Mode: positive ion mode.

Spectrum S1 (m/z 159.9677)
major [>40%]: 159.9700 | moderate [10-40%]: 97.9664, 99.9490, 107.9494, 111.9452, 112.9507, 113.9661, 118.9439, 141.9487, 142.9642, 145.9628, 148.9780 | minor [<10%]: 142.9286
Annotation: Likely inorganic or metal-containing ion. A better scan would help confirm this. Confidence 0.67. RT 96 s.

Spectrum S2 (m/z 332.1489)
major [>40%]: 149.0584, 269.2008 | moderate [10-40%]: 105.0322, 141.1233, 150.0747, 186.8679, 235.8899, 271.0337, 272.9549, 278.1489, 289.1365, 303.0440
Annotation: The ion is C18H22NO5+. A better scan would help confirm this. Some main peaks are unassigned, so the spectrum may be mixed. RT 108 s.

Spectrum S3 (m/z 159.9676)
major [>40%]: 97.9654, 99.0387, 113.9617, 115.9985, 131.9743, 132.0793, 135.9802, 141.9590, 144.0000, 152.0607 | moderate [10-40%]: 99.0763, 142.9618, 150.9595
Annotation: Likely inorganic or metal-containing ion. A better scan would help confirm this. Confidence 0.74. RT 92 s.

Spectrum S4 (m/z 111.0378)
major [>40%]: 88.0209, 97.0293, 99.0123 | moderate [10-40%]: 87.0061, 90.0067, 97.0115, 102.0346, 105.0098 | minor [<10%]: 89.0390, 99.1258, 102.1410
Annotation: Formula: undetermined. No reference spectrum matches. RT 65 s.

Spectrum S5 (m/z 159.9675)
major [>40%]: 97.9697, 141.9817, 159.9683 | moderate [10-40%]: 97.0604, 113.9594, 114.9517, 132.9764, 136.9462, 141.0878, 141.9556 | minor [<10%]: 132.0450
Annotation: Likely inorganic or metal-containing ion. A better scan would help confirm this. Confidence 0.74. RT 90 s.

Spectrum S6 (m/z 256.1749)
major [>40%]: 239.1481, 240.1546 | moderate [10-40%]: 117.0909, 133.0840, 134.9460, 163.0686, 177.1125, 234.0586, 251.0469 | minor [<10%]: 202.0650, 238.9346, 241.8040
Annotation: The ion is C10H26NO6+. A better scan would help confirm this. RT 106 s.

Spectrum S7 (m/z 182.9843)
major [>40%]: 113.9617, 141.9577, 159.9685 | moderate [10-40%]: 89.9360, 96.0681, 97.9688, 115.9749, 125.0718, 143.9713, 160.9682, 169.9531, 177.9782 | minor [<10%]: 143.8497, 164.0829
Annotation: Likely inorganic or metal-containing ion. Confidence 0.80. RT 84 s.

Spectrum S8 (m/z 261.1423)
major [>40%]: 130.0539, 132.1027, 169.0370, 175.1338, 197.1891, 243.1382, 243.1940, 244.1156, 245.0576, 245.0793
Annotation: The ion is C11H21N2O5+. A better scan would help confirm this. RT 83 s.

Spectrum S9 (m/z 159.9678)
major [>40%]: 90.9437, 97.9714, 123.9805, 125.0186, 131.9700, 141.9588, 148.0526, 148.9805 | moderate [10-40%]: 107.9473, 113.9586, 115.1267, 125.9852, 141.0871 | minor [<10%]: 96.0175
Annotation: Likely inorganic or metal-containing ion. A better scan would help confirm this. Confidence 0.71. RT 93 s.

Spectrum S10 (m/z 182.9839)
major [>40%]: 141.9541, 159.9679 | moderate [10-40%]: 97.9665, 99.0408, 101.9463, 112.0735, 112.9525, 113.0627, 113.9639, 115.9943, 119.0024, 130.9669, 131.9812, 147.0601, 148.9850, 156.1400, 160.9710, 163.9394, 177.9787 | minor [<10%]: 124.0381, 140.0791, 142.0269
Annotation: Likely inorganic or metal-containing ion. A better scan would help confirm this. Confidence 0.78. RT 50 s.

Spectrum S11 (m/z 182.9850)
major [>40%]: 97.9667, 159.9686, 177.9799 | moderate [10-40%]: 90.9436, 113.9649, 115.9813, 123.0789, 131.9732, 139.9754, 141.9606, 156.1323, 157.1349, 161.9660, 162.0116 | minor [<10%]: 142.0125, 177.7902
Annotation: Likely inorganic or metal-containing ion. Confidence 0.80. RT 87 s.

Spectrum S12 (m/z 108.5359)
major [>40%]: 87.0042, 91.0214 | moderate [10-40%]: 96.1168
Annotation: Likely inorganic or metal-containing ion. A better scan would help confirm this. Confidence 0.57. RT 80 s.

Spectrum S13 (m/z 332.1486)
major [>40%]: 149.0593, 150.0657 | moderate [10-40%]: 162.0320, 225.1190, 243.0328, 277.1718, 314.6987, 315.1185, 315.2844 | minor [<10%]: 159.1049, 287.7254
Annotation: The ion is C18H22NO5+. A better scan would help confirm this. RT 105 s.

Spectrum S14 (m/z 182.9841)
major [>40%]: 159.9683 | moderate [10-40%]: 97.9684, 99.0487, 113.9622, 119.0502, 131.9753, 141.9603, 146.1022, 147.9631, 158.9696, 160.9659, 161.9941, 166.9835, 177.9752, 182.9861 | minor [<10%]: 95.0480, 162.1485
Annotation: Likely inorganic or metal-containing ion. Confidence 0.80. RT 52 s.

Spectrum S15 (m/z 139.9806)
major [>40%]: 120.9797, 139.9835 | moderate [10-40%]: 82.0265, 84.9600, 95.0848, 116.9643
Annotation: Likely inorganic or metal-containing ion. Confidence 0.80. RT 98 s.

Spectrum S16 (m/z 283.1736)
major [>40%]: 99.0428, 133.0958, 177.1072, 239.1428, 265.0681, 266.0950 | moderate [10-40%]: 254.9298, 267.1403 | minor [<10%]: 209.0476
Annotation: Tentative composition C12H27O7+. A better scan would help confirm this. Some main peaks are unassigned, so the spectrum may be mixed. RT 105 s.

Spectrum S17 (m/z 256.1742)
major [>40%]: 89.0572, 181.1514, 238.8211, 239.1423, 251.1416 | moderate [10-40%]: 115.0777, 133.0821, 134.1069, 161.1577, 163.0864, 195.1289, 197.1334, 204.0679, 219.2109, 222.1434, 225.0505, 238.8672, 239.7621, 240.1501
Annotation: The ion is C10H26NO6+. A better scan would help confirm this. Some main peaks are unassigned, so the spectrum may be mixed. RT 103 s.

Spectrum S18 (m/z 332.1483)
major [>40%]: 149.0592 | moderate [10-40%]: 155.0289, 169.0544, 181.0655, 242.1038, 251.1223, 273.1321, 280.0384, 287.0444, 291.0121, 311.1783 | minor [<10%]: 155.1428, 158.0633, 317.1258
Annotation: Tentative composition C18H22NO5+. A better scan would help confirm this. RT 56 s.

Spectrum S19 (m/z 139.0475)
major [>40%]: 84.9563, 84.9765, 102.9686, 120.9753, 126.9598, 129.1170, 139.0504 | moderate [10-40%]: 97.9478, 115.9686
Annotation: Likely inorganic or metal-containing ion. A better scan would help confirm this. Confidence 0.54. RT 72 s.

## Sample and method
Sample origin: Homo sapiens
MS platform: maXis
Sample metadata: clinical group: healthy; material: skin swab, Arm; method: C18 positive ESI, maXis Q-TOF; treatment: personal products resumed; time: week 9
Data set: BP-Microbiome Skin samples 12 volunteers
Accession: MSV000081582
